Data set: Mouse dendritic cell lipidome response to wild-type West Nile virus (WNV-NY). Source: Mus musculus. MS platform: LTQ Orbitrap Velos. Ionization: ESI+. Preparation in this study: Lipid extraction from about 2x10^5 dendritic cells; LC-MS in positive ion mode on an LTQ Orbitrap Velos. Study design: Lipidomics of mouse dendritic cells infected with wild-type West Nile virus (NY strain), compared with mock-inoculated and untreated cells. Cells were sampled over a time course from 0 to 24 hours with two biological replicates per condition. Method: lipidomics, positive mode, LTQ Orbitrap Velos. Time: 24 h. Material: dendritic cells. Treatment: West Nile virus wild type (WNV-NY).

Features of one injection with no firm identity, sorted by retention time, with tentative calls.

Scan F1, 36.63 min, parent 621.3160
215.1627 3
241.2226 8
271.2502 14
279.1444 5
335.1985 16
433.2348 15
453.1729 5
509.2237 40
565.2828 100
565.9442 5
Ion formula C33H51O7P2+; adduct and structure open. A better scan would help confirm this.

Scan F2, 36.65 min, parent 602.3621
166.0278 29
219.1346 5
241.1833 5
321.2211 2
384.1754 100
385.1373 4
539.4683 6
Ion formula C34H49N3NaO5+; adduct and structure open. A better scan would help confirm this.

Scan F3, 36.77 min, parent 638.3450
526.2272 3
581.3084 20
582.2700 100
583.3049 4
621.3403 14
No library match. Formula: undetermined.

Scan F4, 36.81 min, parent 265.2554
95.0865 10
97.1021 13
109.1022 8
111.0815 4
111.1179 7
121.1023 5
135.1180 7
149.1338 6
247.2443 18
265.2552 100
Ion formula C18H33O+; adduct and structure open. Class: Fatty Acyls. Estimated probability 1.00.
Peak assignments: 265.2552 precursor | 247.2443 C18H31+ | 149.1338 C11H17+ | 135.1180 C10H15+ | 121.1023 C9H13+ | 111.1179 C8H15+ | 111.0815 C7H11O+ | 109.1022 C8H13+ | 97.1021 C7H13+ | 95.0865 C7H11+

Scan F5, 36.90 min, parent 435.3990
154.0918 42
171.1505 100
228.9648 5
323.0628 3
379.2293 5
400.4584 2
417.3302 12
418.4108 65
Best ion formula, uncertain: C27H51N2O2+. Much of the strong signal is not assigned to this ion.

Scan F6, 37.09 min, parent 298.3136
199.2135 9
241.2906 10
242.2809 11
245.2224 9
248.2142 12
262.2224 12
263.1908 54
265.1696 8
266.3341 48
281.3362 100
Best ion formula, uncertain: C19H40NO+.

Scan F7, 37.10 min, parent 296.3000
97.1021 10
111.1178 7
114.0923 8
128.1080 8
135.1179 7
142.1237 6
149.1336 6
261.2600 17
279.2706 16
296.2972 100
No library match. Formula: undetermined.

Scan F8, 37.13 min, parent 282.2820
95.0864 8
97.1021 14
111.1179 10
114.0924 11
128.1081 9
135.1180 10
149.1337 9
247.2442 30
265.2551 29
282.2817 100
Tentatively the lipid FA 18:1 amide (C18H35NO, [M+H]+). Estimated probability 0.53.
Peak assignments: 282.2817 precursor | 265.2551 C18H33O+ | 247.2442 C18H31+ | 149.1337 C11H17+ | 135.1180 C10H15+ | 128.1081 C7H14NO+ | 114.0924 C6H12NO+ | 111.1179 C8H15+ | 97.1021 C7H13+ | 95.0864 C7H11+

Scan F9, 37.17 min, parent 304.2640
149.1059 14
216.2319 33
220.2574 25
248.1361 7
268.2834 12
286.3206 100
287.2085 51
Ion formula C18H35NNaO+; adduct and structure open. This ion alone may not settle the call.

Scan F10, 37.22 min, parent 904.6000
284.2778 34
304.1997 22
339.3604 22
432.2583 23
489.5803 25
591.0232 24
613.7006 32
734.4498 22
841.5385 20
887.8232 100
Best ion formula, uncertain: C47H87NO13P+. Much of the strong signal is not assigned to this ion.

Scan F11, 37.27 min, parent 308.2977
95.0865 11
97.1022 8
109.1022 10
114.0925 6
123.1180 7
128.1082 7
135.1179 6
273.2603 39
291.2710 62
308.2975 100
Likely the lipid FA 20:2 amide (C20H37NO, [M+H]+). Estimated probability 0.88.
Peak assignments: 308.2975 precursor | 291.2710 C20H35O+ | 273.2603 C20H33+ | 135.1179 C10H15+ | 128.1082 C7H14NO+ | 123.1180 C9H15+ | 114.0925 C6H12NO+ | 109.1022 C8H13+ | 97.1022 C7H13+ | 95.0865 C7H11+

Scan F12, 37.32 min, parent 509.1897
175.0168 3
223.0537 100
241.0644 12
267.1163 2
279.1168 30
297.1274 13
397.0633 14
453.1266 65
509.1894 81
Likely metal adduct ion. Estimated probability 0.66.

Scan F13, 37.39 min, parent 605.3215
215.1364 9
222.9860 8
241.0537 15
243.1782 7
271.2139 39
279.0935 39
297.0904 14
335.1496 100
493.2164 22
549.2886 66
Ion formula C33H51O6P2+; adduct and structure open. A better scan would help confirm this.

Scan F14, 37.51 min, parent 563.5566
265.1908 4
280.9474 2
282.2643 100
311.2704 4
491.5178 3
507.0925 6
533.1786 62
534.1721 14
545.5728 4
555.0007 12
Best ion formula, uncertain: C36H71N2O2+. This ion alone may not settle the call.

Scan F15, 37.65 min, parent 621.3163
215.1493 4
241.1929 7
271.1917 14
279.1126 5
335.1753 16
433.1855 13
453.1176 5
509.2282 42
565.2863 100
Ion formula C33H51O7P2+; adduct and structure open. A better scan would help confirm this.

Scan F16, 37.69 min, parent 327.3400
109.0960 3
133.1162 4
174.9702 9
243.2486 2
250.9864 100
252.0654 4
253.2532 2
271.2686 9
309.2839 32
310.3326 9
Ion formula C20H43N2O+; adduct and structure open. A better scan would help confirm this. Much of the strong signal is not assigned to this ion.

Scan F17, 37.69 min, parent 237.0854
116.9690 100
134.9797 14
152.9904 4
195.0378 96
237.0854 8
Likely calcium adduct ion: CaC8H21O3S+. Estimated probability 0.93.

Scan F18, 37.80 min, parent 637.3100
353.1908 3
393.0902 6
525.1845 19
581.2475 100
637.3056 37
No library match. Ranked ion formulas (unconfirmed): C33H51O8P2+ 0.17. Mass differences fit C4H8 to 581.2475.

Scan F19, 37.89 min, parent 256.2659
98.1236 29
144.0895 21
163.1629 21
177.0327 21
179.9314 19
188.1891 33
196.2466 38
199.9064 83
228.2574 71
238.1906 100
Best ion formula, uncertain: C16H34NO+.

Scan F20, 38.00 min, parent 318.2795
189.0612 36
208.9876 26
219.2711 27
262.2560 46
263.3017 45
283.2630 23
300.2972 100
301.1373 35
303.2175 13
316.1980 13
Ion formula C19H37NNaO+; adduct and structure open. This ion alone may not settle the call. Much of the strong signal is not assigned to this ion.

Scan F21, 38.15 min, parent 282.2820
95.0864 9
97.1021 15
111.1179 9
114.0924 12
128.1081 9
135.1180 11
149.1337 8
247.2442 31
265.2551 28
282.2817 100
Tentatively the lipid FA 18:1 amide (C18H35NO, [M+H]+). Estimated probability 0.53.
Peak assignments: 282.2817 precursor | 265.2551 C18H33O+ | 247.2442 C18H31+ | 149.1337 C11H17+ | 135.1180 C10H15+ | 128.1081 C7H14NO+ | 114.0924 C6H12NO+ | 111.1179 C8H15+ | 97.1021 C7H13+ | 95.0864 C7H11+

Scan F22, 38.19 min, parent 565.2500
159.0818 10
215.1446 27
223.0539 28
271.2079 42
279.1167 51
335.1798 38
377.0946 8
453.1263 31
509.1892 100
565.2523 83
Best ion formula, uncertain: C29H43O7P2+. Estimated probability 0.58.
Peak assignments: 565.2523 precursor | 509.1892 C25H35O7P2+ | 453.1263 C21H27O7P2+ | 377.0946 C15H23O7P2+ | 335.1798 C19H28O3P+ | 279.1167 C15H20O3P+ | 271.2079 C19H27O+ | 223.0539 C11H12O3P+ | 215.1446 C15H19O+ | 159.0818 C11H11O+

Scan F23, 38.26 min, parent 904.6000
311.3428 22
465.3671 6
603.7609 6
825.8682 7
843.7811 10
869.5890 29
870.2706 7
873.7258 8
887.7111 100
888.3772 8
Best ion formula, uncertain: C47H87NO13P+. Much of the strong signal is not assigned to this ion.

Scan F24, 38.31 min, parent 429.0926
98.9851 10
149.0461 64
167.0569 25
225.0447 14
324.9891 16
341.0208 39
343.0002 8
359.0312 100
Likely siloxane background ion. Estimated probability 0.95.

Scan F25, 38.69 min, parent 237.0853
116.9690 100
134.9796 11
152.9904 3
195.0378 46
Likely calcium adduct ion: CaC8H21O3S+. Estimated probability 0.93.

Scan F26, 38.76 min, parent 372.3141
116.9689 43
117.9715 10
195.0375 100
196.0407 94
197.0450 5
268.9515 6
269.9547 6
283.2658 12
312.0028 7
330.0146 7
Best ion formula, uncertain: C21H42NO4+. A better scan would help confirm this. Much of the strong signal is not assigned to this ion.

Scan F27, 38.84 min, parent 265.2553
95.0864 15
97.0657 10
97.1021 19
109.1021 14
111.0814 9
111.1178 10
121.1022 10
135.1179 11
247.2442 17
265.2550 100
Ion formula C18H33O+; adduct and structure open. Class: Fatty Acyls. Estimated probability 1.00.
Peak assignments: 265.2550 precursor | 247.2442 C18H31+ | 135.1179 C10H15+ | 121.1022 C9H13+ | 111.1178 C8H15+ | 111.0814 C7H11O+ | 109.1021 C8H13+ | 97.1021 C7H13+ | 97.0657 C6H9O+ | 95.0864 C7H11+

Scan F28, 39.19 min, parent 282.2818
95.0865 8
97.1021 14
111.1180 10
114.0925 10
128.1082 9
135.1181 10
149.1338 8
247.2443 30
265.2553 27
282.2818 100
Tentatively the lipid FA 18:1 amide (C18H35NO, [M+H]+). Estimated probability 0.53.
Peak assignments: 282.2818 precursor | 265.2553 C18H33O+ | 247.2443 C18H31+ | 149.1338 C11H17+ | 135.1181 C10H15+ | 128.1082 C7H14NO+ | 114.0925 C6H12NO+ | 111.1180 C8H15+ | 97.1021 C7H13+ | 95.0865 C7H11+

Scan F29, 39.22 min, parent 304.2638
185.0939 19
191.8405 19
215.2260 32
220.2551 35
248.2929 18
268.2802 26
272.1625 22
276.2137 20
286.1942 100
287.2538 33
Ion formula C18H35NNaO+; adduct and structure open. This ion alone may not settle the call.

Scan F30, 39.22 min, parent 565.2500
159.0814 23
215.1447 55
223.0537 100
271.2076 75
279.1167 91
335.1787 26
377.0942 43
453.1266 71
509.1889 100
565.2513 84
Best ion formula, uncertain: C29H43O7P2+. Estimated probability 0.58.
Peak assignments: 565.2513 precursor | 509.1889 C25H35O7P2+ | 453.1266 C21H27O7P2+ | 377.0942 C15H23O7P2+ | 279.1167 C15H20O3P+ | 271.2076 C19H27O+ | 223.0537 C11H12O3P+ | 215.1447 C15H19O+ | 159.0814 C11H11O+

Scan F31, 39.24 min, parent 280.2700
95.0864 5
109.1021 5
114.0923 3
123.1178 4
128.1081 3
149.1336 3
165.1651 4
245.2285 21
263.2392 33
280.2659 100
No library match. Formula: undetermined.

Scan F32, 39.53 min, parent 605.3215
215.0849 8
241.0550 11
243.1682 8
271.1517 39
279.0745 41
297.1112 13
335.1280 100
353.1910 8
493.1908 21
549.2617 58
Ion formula C33H51O6P2+; adduct and structure open. A better scan would help confirm this.

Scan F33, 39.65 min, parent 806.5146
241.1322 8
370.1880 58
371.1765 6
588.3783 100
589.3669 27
Best ion formula, uncertain: C48H69N3NaO6+. A better scan would help confirm this.

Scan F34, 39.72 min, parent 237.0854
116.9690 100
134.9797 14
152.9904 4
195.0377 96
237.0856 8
Likely calcium adduct ion: CaC8H21O3S+. Estimated probability 0.93.
